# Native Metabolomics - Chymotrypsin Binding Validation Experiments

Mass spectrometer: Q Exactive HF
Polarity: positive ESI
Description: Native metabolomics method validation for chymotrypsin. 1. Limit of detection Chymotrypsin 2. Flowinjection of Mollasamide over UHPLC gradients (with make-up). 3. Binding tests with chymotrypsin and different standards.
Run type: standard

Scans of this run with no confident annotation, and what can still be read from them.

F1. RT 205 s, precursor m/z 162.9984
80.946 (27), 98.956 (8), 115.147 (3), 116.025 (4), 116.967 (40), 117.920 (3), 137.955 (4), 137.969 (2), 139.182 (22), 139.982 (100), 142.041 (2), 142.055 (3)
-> Reads as inorganic or metal-containing ion. Confidence 0.80.

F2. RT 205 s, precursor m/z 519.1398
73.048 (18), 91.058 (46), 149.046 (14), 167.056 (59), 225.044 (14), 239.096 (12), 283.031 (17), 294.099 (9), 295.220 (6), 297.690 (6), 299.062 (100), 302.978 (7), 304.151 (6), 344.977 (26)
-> Reads as siloxane background ion. Confidence 0.95.

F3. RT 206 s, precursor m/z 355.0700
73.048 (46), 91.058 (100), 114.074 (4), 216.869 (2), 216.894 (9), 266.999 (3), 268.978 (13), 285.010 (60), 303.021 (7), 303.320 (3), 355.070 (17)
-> Reads as siloxane background ion. Confidence 0.95.

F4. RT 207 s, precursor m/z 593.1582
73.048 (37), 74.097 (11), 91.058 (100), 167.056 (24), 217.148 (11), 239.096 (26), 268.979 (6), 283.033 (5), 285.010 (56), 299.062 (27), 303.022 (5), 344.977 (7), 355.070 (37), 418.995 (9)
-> Reads as siloxane background ion. Confidence 0.95.

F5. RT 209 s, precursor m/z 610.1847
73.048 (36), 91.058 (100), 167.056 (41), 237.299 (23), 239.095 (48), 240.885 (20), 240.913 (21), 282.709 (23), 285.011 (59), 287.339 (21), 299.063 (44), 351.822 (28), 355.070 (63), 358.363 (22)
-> Reads as siloxane background ion. A better scan would help confirm this. Confidence 0.93.

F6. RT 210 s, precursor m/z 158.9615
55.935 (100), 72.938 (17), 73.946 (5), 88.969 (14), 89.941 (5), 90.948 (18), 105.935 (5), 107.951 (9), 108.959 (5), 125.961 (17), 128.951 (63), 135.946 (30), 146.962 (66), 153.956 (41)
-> Reads as inorganic or metal-containing ion. Confidence 0.80.

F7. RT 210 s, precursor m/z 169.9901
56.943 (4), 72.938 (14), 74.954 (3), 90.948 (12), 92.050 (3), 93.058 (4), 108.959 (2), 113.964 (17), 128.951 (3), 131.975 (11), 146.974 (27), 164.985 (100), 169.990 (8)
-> Reads as inorganic or metal-containing ion. Confidence 0.80.

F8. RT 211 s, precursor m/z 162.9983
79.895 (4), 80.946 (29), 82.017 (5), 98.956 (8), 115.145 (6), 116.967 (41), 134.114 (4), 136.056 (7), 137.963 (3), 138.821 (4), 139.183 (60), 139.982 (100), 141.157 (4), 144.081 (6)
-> Reads as inorganic or metal-containing ion. Confidence 0.80.

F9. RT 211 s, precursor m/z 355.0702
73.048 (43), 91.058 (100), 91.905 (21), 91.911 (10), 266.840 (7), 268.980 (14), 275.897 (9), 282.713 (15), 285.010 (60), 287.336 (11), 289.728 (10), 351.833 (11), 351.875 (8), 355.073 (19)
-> Reads as siloxane background ion. Confidence 0.95.

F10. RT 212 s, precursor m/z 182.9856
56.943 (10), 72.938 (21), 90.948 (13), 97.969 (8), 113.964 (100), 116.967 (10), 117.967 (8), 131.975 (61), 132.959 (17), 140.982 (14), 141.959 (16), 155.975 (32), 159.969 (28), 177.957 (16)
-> Reads as inorganic or metal-containing ion. Confidence 0.80.

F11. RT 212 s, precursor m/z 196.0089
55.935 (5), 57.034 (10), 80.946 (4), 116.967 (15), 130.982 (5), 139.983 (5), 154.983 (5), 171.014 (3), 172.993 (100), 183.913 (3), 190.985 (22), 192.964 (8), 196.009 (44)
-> Reads as inorganic or metal-containing ion. Confidence 0.80.

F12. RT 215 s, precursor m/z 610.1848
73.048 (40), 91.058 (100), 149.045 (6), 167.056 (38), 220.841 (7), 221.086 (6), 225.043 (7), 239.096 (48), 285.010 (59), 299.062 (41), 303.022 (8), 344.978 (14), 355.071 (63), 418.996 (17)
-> Reads as siloxane background ion. Confidence 0.95.

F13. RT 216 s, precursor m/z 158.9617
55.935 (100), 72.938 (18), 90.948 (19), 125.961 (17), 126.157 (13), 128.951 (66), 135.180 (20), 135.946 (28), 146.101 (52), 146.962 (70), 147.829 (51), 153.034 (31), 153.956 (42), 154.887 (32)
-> Reads as inorganic or metal-containing ion. Confidence 0.80.

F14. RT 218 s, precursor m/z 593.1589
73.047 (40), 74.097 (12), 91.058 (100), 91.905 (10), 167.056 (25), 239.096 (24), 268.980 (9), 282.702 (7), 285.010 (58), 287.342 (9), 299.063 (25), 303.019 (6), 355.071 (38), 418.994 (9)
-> Reads as siloxane background ion. Confidence 0.95.

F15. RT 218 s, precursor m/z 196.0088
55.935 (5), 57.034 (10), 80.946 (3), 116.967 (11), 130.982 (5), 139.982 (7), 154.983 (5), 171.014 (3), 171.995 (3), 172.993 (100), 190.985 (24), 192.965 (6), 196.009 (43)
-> Reads as inorganic or metal-containing ion. Confidence 0.80.

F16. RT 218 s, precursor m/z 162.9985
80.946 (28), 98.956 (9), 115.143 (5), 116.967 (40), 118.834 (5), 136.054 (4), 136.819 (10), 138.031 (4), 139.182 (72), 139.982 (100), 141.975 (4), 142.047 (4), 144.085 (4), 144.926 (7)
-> Reads as inorganic or metal-containing ion. Confidence 0.80.

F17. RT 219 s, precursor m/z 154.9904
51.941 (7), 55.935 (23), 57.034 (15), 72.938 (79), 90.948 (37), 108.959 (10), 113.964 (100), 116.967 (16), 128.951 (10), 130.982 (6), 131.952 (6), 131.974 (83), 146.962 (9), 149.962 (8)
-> Reads as inorganic or metal-containing ion. Confidence 0.80.

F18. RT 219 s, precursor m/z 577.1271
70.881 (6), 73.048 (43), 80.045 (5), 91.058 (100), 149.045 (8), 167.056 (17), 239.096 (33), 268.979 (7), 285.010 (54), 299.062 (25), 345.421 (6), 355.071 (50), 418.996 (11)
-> Reads as siloxane background ion. Confidence 0.95.

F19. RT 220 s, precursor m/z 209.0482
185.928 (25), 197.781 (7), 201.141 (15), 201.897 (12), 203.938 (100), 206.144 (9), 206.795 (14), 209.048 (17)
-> Reads as inorganic or metal-containing ion. A better scan would help confirm this. Confidence 0.78.

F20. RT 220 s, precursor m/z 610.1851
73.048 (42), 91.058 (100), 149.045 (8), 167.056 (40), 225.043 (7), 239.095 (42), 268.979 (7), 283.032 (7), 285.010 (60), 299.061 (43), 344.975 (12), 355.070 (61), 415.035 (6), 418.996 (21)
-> Reads as siloxane background ion. Confidence 0.95.

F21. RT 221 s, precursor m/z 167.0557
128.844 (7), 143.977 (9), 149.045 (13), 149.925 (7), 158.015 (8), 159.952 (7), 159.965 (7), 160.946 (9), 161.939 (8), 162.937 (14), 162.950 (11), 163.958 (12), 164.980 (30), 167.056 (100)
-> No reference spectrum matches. No confident formula. Neutral losses: H2O to 149.045.

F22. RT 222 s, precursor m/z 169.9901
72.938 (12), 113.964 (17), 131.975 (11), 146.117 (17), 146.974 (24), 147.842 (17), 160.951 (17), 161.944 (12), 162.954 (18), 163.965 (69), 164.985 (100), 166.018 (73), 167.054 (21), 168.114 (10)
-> Reads as inorganic or metal-containing ion. Confidence 0.80.

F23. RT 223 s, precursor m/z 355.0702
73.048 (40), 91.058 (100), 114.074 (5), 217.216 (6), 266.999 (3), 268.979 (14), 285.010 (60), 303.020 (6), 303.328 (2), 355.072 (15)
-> Reads as siloxane background ion. Confidence 0.95.

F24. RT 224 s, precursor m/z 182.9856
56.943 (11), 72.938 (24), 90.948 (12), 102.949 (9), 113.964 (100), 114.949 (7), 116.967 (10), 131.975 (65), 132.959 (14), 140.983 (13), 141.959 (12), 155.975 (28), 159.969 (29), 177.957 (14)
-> Reads as inorganic or metal-containing ion. Confidence 0.80.

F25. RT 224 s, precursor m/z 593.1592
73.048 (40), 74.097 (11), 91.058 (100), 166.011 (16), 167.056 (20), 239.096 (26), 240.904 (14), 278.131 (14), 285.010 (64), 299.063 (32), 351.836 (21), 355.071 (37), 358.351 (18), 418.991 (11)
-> Reads as siloxane background ion. Confidence 0.95.

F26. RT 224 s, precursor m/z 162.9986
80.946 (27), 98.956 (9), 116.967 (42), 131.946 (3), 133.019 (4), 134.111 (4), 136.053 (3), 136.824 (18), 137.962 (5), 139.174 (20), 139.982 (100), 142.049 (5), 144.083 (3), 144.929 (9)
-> Reads as inorganic or metal-containing ion. Confidence 0.80.

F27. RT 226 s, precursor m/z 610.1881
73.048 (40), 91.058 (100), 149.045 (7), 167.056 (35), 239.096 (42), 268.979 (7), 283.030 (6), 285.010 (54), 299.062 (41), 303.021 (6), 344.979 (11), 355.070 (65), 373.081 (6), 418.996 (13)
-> Reads as siloxane background ion. Confidence 0.95.

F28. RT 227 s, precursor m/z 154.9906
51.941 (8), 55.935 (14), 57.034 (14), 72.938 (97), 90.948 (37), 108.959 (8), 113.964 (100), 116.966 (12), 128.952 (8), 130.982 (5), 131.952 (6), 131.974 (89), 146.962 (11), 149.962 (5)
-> Reads as inorganic or metal-containing ion. Confidence 0.80.

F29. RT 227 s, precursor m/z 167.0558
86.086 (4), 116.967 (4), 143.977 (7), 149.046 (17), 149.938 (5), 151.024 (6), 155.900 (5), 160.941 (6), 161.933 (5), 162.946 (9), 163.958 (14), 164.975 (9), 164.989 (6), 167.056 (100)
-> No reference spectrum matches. No confident formula. Neutral losses: H2O to 149.046.
